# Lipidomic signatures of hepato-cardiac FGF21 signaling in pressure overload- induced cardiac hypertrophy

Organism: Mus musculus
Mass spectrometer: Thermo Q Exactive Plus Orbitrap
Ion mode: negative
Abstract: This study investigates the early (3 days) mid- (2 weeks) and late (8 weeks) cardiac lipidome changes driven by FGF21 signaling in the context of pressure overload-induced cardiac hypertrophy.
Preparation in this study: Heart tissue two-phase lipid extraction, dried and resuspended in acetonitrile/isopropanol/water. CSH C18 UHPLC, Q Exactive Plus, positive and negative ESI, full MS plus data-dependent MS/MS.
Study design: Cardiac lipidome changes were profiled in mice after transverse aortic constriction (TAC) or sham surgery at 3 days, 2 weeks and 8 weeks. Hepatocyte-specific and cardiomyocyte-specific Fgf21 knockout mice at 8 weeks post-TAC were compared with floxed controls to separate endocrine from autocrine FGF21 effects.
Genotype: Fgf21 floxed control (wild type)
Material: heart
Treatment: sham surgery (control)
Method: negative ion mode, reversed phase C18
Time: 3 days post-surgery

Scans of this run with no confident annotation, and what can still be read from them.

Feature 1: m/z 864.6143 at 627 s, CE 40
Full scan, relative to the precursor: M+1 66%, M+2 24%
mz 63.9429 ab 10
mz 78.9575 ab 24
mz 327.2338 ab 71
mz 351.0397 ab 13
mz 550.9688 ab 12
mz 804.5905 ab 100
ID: Likely formula C48H86NO7P ([M+HCOO]-, ion C49H87NO9P-). Estimated probability 0.85.

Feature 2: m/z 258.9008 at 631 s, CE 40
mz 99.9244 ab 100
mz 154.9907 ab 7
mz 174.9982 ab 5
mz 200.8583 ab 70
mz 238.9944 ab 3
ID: Reads as inorganic or metal-containing ion. Estimated probability 0.80.

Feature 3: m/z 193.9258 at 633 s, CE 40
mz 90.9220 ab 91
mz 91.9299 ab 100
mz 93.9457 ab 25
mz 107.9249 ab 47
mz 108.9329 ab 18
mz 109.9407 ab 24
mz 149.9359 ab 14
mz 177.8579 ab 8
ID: Reads as inorganic or metal-containing ion. Estimated probability 0.80.
